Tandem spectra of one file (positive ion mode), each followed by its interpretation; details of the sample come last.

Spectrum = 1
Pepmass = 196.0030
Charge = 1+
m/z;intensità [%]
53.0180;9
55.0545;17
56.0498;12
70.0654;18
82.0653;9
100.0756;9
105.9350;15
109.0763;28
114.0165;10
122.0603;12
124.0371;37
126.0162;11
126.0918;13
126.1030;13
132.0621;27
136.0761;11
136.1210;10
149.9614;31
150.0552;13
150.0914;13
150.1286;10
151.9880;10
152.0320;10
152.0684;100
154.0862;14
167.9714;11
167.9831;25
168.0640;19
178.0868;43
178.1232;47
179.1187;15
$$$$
Probably not a sample metabolite as such: iron adduct ion, FeC4H12O5+. A better scan would help confirm this. Confidence 0.95. RT 3.6 min.

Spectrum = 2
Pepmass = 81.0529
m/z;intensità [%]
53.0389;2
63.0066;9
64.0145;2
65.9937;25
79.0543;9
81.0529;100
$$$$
Best ion formula, uncertain: C5H6N+. The selected precursor is its M+1 isotope peak. RT 3.6 min.

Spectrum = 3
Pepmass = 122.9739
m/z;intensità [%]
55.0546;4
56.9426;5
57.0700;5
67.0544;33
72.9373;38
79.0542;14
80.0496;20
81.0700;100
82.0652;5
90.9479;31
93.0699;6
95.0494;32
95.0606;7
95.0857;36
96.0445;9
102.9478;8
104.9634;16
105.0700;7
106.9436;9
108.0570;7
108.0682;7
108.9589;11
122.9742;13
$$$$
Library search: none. No formula scored well. Precursor loses H2O to 104.9634, CH4O to 90.9479. RT 3.6 min.

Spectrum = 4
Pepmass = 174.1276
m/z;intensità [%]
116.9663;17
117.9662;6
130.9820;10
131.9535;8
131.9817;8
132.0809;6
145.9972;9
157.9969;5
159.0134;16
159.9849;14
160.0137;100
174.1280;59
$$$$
Best ion formula, uncertain: C12H16N+. Another ion of the same compound would help confirm this. Much of the strong signal is not assigned to this ion. RT 3.6 min.

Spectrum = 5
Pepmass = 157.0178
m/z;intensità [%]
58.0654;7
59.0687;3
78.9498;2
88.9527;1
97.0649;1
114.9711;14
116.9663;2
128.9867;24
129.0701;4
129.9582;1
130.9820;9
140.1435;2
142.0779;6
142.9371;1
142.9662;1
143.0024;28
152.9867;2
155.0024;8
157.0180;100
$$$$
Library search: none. No formula scored well. Precursor loses C2H4 to 128.9867, C3H6 to 114.9711. RT 3.6 min.

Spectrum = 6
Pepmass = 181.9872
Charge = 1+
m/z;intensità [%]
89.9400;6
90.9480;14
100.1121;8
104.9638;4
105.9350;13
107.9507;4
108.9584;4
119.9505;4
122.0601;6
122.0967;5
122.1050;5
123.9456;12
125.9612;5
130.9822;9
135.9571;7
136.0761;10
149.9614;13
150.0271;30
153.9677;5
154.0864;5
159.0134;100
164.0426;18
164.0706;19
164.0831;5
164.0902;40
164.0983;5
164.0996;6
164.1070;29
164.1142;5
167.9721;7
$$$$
Probably not a sample metabolite as such: iron adduct ion, FeC3H10O5+. A better scan would help confirm this. Confidence 0.95. RT 3.6 min.

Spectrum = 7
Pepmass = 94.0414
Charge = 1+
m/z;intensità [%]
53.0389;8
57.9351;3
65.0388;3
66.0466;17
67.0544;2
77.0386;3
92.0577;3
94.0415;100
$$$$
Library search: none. No formula scored well. Precursor loses CO to 66.0466. By mass alone: 77.0386 C6H5+, 65.0388 C5H5+, 53.0389 C4H5+. RT 3.6 min.

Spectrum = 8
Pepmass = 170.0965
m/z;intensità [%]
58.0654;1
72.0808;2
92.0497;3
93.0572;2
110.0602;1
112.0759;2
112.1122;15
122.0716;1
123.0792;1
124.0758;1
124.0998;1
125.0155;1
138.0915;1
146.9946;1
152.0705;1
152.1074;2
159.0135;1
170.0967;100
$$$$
Ion formula C12H12N+; adduct and structure open. RT 3.6 min.

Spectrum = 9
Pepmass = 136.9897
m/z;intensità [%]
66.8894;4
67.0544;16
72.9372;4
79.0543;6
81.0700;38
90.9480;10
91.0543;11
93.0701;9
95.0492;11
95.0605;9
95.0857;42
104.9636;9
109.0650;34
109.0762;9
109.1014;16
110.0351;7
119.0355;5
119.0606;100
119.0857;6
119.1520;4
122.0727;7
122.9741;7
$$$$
Probably not a sample metabolite as such: iron adduct ion, FeC2H9O3+. A better scan would help confirm this. Confidence 0.95. RT 3.6 min.

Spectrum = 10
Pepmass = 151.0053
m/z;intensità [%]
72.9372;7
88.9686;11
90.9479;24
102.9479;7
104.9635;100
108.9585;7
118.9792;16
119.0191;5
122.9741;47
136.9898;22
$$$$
Likely inorganic or metal-containing ion. Confidence 0.80. RT 3.6 min.

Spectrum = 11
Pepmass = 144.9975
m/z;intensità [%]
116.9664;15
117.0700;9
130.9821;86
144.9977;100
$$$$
Likely inorganic or metal-containing ion. Confidence 0.80. RT 3.7 min.

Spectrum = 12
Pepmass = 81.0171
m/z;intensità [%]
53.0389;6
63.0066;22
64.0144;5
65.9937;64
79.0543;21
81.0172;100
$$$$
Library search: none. No formula scored well. Precursor loses H2O to 63.0066. RT 3.7 min.

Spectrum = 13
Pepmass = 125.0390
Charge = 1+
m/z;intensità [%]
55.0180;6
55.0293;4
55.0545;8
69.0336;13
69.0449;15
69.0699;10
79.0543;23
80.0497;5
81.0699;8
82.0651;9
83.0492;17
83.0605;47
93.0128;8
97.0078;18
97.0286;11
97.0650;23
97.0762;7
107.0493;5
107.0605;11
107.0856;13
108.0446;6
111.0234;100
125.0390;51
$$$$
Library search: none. No formula scored well. Precursor loses C2H4 to 97.0078. RT 3.7 min.

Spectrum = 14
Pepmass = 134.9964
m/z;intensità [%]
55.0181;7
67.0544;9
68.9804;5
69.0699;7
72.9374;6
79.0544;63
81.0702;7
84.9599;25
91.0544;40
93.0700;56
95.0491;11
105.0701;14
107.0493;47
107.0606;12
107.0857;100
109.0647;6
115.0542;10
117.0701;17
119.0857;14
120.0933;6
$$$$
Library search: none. No formula scored well. By mass alone: 55.0181 C3H3O+. RT 3.7 min.

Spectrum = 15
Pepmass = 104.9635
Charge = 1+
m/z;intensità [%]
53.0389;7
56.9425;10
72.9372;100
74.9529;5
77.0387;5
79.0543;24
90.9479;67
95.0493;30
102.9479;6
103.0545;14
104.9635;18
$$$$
Probably not a sample metabolite as such: iron adduct ion, FeCH5O2+. Confidence 0.97. RT 3.8 min.

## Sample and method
Instrument: Q Exactive HF
Setting: river, Luxembourg monitoring
Method: LC-HRMS Q Exactive HF, positive mode
Material: river surface water
Extract: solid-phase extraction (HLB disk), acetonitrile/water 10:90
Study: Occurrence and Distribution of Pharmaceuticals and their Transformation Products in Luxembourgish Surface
